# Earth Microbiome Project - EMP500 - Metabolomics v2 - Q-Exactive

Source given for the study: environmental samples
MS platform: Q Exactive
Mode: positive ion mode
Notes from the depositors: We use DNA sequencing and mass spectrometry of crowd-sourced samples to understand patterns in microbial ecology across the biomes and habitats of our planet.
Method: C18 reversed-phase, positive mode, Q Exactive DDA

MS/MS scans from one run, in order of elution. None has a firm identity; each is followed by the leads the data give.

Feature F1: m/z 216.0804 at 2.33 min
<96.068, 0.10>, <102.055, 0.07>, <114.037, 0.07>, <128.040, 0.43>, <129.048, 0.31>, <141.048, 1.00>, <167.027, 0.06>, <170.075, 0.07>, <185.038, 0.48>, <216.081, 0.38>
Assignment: [M+H]+ of C8H13N3O2S; best candidate, uncertain: Ovothiol B, CNC(Cc1c(S)ncn1C)C(=O)O. Class: Carboxylic acids and derivatives.
Chance of each structure for C8H13N3O2S [M+H]+: 0.56 Ovothiol B, CNC(Cc1c(S)ncn1C)C(=O)O; 0.44 other
Assigned peaks: 102.055: C4H8NO2+ loss of C4H6N2S; 114.037: C5H8NS+ loss of C3H6N2O2; 129.048: C5H9N2S+ loss of C3H5NO2; 141.048: C6H9N2S+ loss of C2H5NO2; 167.027: C7H7N2OS+ loss of CH7NO; 170.075: C7H12N3S+ loss of CH2O2; 185.038: C7H9N2O2S+ loss of CH5N; 216.081: C8H14N3O2S+ precursor

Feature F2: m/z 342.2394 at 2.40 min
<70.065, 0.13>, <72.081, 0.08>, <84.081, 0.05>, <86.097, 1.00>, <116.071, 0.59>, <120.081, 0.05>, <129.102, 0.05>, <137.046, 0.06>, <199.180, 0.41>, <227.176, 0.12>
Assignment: [M+H]+ of C17H31N3O4; a weak lead is Ile-Ile-Pro, CCC(C)C(N)C(=O)NC(C(=O)N1CCCC1C(=O)O)C(C)CC or something close to it.
Chance of each structure for C17H31N3O4 [M+H]+: 0.25 Ile-Ile-Pro, CCC(C)C(N)C(=O)NC(C(=O)N1CCCC1C(=O)O)C(C)CC; 0.08 Ile-Leu-Pro, CCC(C)C(N)C(=O)NC(CC(C)C)C(=O)N1CCCC1C(=O)O; 0.05 Leu-Ile-Pro, CCC(C)C(NC(=O)C(N)CC(C)C)C(=O)N1CCCC1C(=O)O; 0.05 Leu-Leu-Pro, CC(C)CC(N)C(=O)NC(CC(C)C)C(=O)N1CCCC1C(=O)O; 0.57 other
Assigned peaks: 70.065: C4H8N+; 72.081: C4H10N+; 84.081: C5H10N+; 86.097: C5H12N+; 116.071: C5H10NO2+; 120.081: C8H10N+; 129.102: C6H13N2O+; 199.180: C11H23N2O+ loss of C6H9NO3; 227.176: C12H23N2O2+ loss of C5H9NO2

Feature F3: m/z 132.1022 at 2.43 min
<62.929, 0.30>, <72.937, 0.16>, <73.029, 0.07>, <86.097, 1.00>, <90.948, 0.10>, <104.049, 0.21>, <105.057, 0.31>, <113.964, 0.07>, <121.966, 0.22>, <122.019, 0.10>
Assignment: Likely formula C6H13NO2 ([M+H]+, ion C6H14NO2+).

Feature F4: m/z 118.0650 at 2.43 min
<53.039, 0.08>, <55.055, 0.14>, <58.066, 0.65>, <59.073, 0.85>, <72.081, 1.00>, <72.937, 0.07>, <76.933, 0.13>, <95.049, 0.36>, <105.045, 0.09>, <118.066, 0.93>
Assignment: Composition C8H8N+; not identified further.

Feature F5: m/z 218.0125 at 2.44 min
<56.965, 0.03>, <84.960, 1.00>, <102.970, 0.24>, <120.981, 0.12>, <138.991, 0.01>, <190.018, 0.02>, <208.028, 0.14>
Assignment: Likely inorganic or metal-containing ion.

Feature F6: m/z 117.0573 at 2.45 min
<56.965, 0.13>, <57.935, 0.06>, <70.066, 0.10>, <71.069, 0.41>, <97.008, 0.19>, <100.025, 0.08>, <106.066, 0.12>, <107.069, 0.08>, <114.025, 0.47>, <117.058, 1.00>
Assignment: No annotation.

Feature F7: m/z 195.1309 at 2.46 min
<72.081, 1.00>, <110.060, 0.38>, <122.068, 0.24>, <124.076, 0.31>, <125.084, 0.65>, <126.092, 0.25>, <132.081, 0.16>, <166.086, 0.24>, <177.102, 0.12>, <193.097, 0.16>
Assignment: No annotation.

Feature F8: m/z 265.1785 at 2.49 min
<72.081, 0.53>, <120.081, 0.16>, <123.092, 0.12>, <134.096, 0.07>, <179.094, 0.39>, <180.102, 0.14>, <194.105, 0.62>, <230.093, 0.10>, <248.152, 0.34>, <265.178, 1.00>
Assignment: Precursor loses NH3 to 248.152. By mass alone: 72.081 C4H10N+.

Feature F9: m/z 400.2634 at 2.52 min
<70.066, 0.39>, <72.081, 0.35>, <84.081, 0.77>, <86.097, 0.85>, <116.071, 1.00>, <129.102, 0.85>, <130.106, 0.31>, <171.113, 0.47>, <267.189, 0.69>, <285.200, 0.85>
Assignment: Likely formula C19H34N4O5 ([M+H]+, ion C19H35N4O5+). What was isolated is the M+1 isotope of that ion.

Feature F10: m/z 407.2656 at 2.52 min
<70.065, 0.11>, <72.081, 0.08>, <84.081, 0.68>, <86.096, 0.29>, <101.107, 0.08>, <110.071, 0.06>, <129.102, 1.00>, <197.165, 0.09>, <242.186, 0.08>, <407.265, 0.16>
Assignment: Likely formula C21H34N4O4 ([M+H]+, ion C21H35N4O4+).
Chance of each structure for C21H34N4O4 [M+H]+: 0.17 Lys-Leu-Phe, CC(C)CC(NC(=O)C(N)CCCCN)C(=O)NC(Cc1ccccc1)C(=O)O; 0.12 Lys-Ile-Phe, CCC(C)C(NC(=O)C(N)CCCCN)C(=O)NC(Cc1ccccc1)C(=O)O; 0.05 Leu-Lys-Phe, CC(C)CC(N)C(=O)NC(CCCCN)C(=O)NC(Cc1ccccc1)C(=O)O; 0.66 other
Assigned peaks: 70.065: C4H8N+; 72.081: C4H10N+; 84.081: C5H10N+; 86.096: C5H12N+; 101.107: C5H13N2+; 110.071: C5H8N3+; 129.102: C6H13N2O+; 197.165: C11H21N2O+; 242.186: C12H24N3O2+ loss of C9H11NO2; 407.265: C21H35N4O4+ precursor

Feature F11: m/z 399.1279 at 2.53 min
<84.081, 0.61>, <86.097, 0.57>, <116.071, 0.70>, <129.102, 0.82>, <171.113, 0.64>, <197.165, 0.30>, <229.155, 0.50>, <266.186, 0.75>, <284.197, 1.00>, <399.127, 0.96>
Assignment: Composition C17H20N4NaO6+; not identified further. Another ion of the same compound would help confirm this.
Assigned peaks: 84.081: C5H10N+; 86.097: C5H12N+; 116.071: C5H10NO2+; 129.102: C6H13N2O+; 171.113: C8H15N2O2+; 399.127: C17H20N4NaO6+ precursor

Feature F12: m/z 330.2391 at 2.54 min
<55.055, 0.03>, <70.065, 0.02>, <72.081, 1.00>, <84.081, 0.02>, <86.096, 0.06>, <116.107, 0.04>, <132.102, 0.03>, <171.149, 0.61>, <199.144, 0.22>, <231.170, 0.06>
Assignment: Likely formula C16H31N3O4 ([M+H]+, ion C16H32N3O4+).
Chance of each structure for C16H31N3O4 [M+H]+: 0.29 Val-Val-Leu, CC(C)CC(NC(=O)C(NC(=O)C(N)C(C)C)C(C)C)C(=O)O; 0.18 Val-Val-Ile, CCC(C)C(NC(=O)C(NC(=O)C(N)C(C)C)C(C)C)C(=O)O; 0.53 other
Assigned peaks: 72.081: C4H10N+; 86.096: C5H12N+; 116.107: C6H14NO+; 171.149: C9H19N2O+ loss of C7H13NO3; 199.144: C10H19N2O2+ loss of C6H13NO2; 231.170: C11H23N2O3+ loss of C5H9NO

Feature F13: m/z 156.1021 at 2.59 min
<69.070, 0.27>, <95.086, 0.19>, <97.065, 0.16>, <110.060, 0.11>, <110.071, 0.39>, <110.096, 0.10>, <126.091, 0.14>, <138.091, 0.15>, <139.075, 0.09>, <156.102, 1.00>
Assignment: Likely formula C8H13NO2 ([M+H]+, ion C8H14NO2+).
Assigned peaks: 69.070: C5H9+ loss of C3H5NO2; 95.086: C7H11+ loss of CH3NO2; 97.065: C6H9O+ loss of C2H5NO; 110.060: C6H8NO+ loss of C2H6O; 110.096: C7H12N+ loss of CH2O2; 126.091: C7H12NO+ loss of CH2O; 138.091: C8H12NO+ loss of H2O; 139.075: C8H11O2+ loss of NH3; 156.102: C8H14NO2+ precursor

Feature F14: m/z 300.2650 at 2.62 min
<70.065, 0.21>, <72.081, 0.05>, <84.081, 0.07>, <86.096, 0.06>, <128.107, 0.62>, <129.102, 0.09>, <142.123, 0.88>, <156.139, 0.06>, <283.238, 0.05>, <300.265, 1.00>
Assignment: Tentative composition C16H34N3O2+. This scan alone may not settle the call.
Assigned peaks: 70.065: C4H8N+; 72.081: C4H10N+; 84.081: C5H10N+; 86.096: C5H12N+; 128.107: C7H14NO+ loss of C9H20N2O; 129.102: C6H13N2O+ loss of C10H21NO; 142.123: C8H16NO+ loss of C8H18N2O; 156.139: C9H18NO+ loss of C7H16N2O; 283.238: C16H31N2O2+ loss of NH3; 300.265: C16H34N3O2+ precursor

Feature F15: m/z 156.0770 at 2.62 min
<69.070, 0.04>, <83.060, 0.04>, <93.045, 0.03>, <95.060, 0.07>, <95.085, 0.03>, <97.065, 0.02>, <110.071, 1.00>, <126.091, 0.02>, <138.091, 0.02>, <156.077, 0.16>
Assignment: [M+H]+ of C6H9N3O2; probably histidine, NC(Cc1c[nH]cn1)C(=O)O or a near isomer.
Chance of each structure for C6H9N3O2 [M+H]+: 0.45 histidine, NC(Cc1c[nH]cn1)C(=O)O; 0.55 other
Assigned peaks: 95.060: C5H7N2+ loss of CH3NO2; 110.071: C5H8N3+ loss of CH2O2; 156.077: C6H10N3O2+ precursor
